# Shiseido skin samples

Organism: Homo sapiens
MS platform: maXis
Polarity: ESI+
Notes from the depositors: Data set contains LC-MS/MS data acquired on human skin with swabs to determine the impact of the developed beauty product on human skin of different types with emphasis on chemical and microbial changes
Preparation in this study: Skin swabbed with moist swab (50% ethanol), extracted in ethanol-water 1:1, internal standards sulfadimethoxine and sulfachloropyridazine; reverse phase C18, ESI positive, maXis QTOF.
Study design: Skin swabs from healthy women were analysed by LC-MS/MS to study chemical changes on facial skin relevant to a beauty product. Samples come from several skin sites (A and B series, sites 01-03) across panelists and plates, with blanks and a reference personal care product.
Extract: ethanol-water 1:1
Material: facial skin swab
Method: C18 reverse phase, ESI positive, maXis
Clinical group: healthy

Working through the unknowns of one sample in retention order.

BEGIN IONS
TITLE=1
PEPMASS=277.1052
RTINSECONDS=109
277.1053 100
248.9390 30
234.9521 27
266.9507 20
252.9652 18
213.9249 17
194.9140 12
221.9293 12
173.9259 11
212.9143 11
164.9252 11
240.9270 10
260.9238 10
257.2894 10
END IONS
The ion is C10H22KO6+. This ion alone may not settle the call. Much of the strong signal is not assigned to this ion.

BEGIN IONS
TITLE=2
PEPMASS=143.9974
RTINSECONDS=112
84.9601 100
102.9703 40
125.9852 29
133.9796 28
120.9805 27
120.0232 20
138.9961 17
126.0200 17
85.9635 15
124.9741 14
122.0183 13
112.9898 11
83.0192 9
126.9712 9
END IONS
Reads as inorganic or metal-containing ion. Estimated probability 0.80.

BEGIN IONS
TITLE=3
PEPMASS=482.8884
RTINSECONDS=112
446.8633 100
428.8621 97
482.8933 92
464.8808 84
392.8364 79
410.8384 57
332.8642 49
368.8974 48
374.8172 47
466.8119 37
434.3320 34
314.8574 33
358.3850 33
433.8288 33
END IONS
Mass differences fit H2O to 464.8808, 2 H2O to 446.8633.

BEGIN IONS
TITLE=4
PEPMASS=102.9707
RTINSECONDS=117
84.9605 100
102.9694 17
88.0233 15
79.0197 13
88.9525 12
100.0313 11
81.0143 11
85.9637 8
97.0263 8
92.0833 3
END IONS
Reads as inorganic or metal-containing ion. A better scan would help confirm this. Estimated probability 0.77.

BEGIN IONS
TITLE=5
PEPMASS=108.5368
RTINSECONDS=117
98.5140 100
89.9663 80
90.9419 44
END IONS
Reads as inorganic or metal-containing ion. A better scan would help confirm this. Estimated probability 0.78.

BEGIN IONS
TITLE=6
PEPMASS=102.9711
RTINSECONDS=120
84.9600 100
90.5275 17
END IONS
Reads as inorganic or metal-containing ion. A better scan would help confirm this. Estimated probability 0.77.

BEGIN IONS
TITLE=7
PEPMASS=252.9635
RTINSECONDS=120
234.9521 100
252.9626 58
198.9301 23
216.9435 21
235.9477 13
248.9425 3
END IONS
Reads as inorganic or metal-containing ion. Estimated probability 0.80.

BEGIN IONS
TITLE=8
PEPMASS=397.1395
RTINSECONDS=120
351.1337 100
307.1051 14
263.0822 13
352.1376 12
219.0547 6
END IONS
Mass differences fit CH2O2 to 351.1337. Tentative formulas, best first: C13H25N4O8S+ (score 0.14, explains 82%).

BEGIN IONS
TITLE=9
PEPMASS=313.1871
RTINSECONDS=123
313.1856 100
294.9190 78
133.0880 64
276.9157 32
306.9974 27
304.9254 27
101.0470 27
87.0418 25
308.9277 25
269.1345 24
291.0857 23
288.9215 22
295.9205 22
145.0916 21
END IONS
Best ion formula, uncertain: C13H29O8+. A better scan would help confirm this. Much of the strong signal is not assigned to this ion.

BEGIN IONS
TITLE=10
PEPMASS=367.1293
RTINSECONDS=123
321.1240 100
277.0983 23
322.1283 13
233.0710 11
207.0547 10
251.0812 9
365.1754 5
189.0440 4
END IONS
Mass differences fit CH2O2 to 321.1240. Tentative formulas, best first: C18H18F3N2O3+ (score 0.09, explains 81%).

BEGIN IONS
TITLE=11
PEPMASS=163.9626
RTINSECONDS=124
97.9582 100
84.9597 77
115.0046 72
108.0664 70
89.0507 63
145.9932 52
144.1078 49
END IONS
Reads as inorganic or metal-containing ion. A better scan would help confirm this. Estimated probability 0.67.

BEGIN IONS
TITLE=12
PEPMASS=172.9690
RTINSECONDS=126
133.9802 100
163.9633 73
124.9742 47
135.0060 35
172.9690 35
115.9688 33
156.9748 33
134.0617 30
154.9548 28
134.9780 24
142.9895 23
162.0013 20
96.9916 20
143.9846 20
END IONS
Reads as inorganic or metal-containing ion. A better scan would help confirm this. Estimated probability 0.78.

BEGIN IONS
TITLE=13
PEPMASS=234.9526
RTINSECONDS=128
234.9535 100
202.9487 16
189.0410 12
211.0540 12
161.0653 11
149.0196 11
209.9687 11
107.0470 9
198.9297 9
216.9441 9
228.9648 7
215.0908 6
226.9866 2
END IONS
Reads as inorganic or metal-containing ion. A better scan would help confirm this. Estimated probability 0.75.

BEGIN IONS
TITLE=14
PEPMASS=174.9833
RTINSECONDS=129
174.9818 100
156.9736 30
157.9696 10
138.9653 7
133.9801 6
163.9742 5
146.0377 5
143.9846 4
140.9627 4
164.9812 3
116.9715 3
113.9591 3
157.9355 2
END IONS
Reads as inorganic or metal-containing ion. A better scan would help confirm this. Estimated probability 0.71.

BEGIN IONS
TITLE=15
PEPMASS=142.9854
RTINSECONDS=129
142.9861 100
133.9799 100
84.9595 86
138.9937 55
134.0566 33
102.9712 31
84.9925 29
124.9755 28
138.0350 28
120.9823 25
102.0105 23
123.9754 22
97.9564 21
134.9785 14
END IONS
Reads as inorganic or metal-containing ion. A better scan would help confirm this. Estimated probability 0.74.

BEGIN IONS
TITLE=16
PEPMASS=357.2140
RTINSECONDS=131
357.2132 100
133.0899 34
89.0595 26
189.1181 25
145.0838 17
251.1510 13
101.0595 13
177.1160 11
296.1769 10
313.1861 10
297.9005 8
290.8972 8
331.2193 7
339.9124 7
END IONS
Best ion formula, uncertain: C15H33O9+. A better scan would help confirm this.

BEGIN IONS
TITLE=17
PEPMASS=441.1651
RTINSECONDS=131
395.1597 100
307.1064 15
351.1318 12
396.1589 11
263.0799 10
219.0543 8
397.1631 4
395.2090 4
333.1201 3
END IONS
Mass differences fit CH2O2 to 395.1597. Tentative formulas, best first: C23H25N2O7+ (score 0.58, explains 80%); C27H25N2O2S+ (score 0.08, explains 80%). Top candidate: [M+H]+ of C23H24N2O7.

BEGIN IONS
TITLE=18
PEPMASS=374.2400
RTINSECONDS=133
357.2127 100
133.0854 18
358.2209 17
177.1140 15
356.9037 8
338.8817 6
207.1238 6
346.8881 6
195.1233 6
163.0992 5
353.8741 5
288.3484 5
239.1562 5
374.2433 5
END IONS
Mass differences fit NH3 to 357.2127. Best ion formula, uncertain: C15H36NO9+. This ion alone may not settle the call. Estimated probability 0.60.

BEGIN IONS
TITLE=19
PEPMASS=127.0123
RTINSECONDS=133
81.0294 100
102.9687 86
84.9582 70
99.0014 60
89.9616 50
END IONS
Reads as inorganic or metal-containing ion. Estimated probability 0.80.

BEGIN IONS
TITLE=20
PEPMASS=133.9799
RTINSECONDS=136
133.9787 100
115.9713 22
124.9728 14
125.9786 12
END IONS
Reads as inorganic or metal-containing ion. A better scan would help confirm this. Estimated probability 0.76.

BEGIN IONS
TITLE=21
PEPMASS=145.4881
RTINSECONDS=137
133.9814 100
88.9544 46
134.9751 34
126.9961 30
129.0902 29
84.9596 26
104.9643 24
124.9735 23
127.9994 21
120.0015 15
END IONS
Reads as inorganic or metal-containing ion. A better scan would help confirm this. Estimated probability 0.69.

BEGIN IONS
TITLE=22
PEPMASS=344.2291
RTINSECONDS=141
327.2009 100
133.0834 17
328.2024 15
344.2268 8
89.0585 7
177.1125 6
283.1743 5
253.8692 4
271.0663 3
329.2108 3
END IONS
Mass differences fit NH3 to 327.2009. Tentatively heptaethylene glycol, OCCOCCOCCOCCOCCOCCOCCO or a related isomer (C14H30O8, [M+NH4]+). This ion alone may not settle the call. Estimated probability 0.53.

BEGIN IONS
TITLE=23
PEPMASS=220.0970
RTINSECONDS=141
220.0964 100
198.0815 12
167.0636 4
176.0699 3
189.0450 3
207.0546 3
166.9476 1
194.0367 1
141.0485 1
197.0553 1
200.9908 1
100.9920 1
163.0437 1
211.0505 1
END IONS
Best ion formula, uncertain: C12H14NO3+. A better scan would help confirm this.

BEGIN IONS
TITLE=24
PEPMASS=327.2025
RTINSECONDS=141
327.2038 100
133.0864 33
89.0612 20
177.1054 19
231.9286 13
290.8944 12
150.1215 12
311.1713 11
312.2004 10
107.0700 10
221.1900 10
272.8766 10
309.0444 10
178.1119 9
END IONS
Tentatively heptaethylene glycol, OCCOCCOCCOCCOCCOCCOCCO (C14H30O8, [M+H]+).

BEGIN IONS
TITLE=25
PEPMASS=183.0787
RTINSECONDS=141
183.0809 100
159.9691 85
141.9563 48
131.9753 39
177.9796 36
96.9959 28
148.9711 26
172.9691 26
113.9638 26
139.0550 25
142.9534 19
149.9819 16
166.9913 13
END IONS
Reads as inorganic or metal-containing ion. A better scan would help confirm this. Estimated probability 0.77.

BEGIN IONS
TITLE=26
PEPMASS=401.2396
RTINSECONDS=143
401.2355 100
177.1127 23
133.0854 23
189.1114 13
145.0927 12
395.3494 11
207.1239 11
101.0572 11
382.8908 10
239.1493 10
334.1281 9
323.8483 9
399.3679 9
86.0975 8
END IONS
No annotation.

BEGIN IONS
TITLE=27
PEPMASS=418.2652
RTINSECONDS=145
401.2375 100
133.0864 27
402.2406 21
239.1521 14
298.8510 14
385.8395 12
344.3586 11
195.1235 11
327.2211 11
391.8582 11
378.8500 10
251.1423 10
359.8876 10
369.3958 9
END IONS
Mass differences fit NH3 to 401.2375. Ion C17H40NO10+, likely [M+NH4]+ of C17H36O10; structure open. Likely class: Glycerolipids. A better scan would help confirm this. Estimated probability 0.80.

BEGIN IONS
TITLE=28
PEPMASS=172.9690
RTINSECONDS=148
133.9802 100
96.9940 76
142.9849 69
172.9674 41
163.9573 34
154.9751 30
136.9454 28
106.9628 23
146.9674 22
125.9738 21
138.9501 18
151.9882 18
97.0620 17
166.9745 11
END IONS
Reads as inorganic or metal-containing ion. A better scan would help confirm this. Estimated probability 0.77.

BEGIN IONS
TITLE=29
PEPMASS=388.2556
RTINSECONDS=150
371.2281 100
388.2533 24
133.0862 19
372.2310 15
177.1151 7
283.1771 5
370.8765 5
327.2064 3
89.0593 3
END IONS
Mass differences fit NH3 to 371.2281. Best ion formula, uncertain: C16H38NO9+. This ion alone may not settle the call. Estimated probability 0.84.
